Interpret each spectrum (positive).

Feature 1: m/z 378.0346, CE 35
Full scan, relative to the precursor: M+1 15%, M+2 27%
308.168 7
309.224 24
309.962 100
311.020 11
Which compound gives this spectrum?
Reads as inorganic or metal-containing ion. This scan alone may not settle the call. Retention 4.2 min.

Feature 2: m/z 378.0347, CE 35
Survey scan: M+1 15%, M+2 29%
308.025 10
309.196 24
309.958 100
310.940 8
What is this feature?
Reads as inorganic or metal-containing ion. Retention 4.2 min.

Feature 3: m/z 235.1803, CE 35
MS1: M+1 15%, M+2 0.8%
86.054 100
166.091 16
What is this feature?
Best ion formula, uncertain: C14H23N2O+. Some main peaks are unassigned, so the spectrum may be mixed. Retention 4.2 min.

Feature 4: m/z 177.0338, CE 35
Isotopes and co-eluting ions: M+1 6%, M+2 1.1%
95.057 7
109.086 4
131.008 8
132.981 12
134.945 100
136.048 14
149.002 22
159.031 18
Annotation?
Reads as inorganic or metal-containing ion. This scan alone may not settle the call. Retention 4.2 min.

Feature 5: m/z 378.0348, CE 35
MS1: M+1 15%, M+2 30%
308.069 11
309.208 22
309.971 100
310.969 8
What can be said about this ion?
Reads as inorganic or metal-containing ion. This scan alone may not settle the call. Retention 4.3 min.

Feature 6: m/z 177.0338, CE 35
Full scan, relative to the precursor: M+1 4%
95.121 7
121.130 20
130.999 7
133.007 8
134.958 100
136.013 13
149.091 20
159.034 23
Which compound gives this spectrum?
Reads as inorganic or metal-containing ion. This scan alone may not settle the call. Retention 4.3 min.

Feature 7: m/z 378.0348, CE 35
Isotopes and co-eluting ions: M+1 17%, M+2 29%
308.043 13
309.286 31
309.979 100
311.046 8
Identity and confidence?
Reads as inorganic or metal-containing ion. This scan alone may not settle the call. Retention 4.3 min.

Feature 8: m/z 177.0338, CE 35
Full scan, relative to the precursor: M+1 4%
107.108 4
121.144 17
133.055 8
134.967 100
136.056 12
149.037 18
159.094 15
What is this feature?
Reads as inorganic or metal-containing ion. This scan alone may not settle the call. Retention 4.3 min.

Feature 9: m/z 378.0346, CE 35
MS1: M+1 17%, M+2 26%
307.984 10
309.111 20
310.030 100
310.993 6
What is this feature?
Reads as inorganic or metal-containing ion. This scan alone may not settle the call. Retention 4.3 min.

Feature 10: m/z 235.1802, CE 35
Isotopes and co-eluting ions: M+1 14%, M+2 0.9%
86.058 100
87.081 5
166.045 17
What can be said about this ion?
Best ion formula, uncertain: C14H23N2O+. Some main peaks are unassigned, so the spectrum may be mixed. Retention 4.3 min.

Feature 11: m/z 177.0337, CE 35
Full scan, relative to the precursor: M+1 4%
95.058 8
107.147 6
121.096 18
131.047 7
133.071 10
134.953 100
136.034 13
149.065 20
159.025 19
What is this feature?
Reads as inorganic or metal-containing ion. This scan alone may not settle the call. Retention 4.3 min.

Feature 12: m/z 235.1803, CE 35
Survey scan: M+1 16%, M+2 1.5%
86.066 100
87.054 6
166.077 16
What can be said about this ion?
Best ion formula, uncertain: C14H23N2O+. Some main peaks are unassigned, so the spectrum may be mixed. Retention 4.4 min.

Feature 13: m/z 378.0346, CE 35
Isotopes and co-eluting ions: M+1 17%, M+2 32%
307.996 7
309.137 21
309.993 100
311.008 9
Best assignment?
Reads as inorganic or metal-containing ion. This scan alone may not settle the call. Retention 4.4 min.

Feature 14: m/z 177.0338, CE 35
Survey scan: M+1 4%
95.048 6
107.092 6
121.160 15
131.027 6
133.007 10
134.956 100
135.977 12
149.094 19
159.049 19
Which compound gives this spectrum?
Reads as inorganic or metal-containing ion. This scan alone may not settle the call. Retention 4.4 min.

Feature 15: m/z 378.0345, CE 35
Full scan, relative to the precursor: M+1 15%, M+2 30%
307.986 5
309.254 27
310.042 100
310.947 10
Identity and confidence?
Reads as inorganic or metal-containing ion. This scan alone may not settle the call. Retention 4.4 min.

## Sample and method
Listed for the study as a whole: Jatropha curcas, blank sample
Acquired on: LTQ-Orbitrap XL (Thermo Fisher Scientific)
Run details: dev stage: stage 1 (female flower-buds); organism: Jatropha curcas; tissue: fruit; isolate: KDRI2022_SE15_JC0001
Title: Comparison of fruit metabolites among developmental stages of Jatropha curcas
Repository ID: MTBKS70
